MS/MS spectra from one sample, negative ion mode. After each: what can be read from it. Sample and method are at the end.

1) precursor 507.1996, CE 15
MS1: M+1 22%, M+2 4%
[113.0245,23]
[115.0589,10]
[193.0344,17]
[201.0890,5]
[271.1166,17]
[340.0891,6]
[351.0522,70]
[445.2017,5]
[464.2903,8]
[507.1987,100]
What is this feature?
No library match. No confident formula. Observed at 6.2 min.

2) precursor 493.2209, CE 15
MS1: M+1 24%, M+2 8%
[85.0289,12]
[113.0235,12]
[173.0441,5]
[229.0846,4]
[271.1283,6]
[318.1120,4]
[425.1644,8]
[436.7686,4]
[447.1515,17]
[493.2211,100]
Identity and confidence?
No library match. Candidate ion formulas, none certain: C24H33N2O9-, score 0.10. Observed at 6.3 min.

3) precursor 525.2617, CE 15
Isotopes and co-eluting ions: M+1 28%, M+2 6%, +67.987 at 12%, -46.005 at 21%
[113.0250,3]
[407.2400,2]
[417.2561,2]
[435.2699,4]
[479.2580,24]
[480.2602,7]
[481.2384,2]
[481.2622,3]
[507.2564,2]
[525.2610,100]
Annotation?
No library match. No confident formula. Neutral losses: CH2O2 to 479.2580. Observed at 6.3 min.

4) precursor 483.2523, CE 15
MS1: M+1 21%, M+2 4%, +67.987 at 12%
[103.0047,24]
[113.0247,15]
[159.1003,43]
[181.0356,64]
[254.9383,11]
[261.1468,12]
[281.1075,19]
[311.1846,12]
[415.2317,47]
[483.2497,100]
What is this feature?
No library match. No confident formula. Observed at 6.4 min.

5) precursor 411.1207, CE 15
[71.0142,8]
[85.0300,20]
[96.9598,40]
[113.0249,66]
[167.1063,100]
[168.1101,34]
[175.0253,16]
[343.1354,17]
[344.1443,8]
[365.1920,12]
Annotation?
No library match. No confident formula. The spectrum may be mixed. Observed at 6.5 min.

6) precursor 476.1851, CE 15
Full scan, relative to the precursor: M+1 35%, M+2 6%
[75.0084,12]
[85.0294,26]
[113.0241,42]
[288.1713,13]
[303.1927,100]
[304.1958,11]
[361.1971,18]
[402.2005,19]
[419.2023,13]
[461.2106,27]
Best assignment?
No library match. Candidate ion formulas, none certain: C23H30N3O6S-, score 0.15. Observed at 6.6 min.

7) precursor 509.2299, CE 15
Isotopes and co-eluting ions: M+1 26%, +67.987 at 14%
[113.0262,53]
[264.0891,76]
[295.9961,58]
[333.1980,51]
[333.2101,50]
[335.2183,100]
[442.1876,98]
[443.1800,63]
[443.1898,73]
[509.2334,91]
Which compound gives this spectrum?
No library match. Candidate ion formulas, none certain: C28H33N2O7-, score 0.11. Neutral losses: C6H8O6 to 333.1980. Observed at 6.6 min.

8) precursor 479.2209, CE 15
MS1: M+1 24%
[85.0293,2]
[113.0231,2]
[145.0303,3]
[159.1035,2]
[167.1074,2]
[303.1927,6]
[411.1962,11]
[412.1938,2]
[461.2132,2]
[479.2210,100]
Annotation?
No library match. Candidate ion formulas, none certain: C24H35N2O6S-, score 0.23; C20H35N2O11-, score 0.12. Neutral losses: H2O to 461.2132. Observed at 6.6 min.

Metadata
MS platform: Waters SYNAPT G2-S
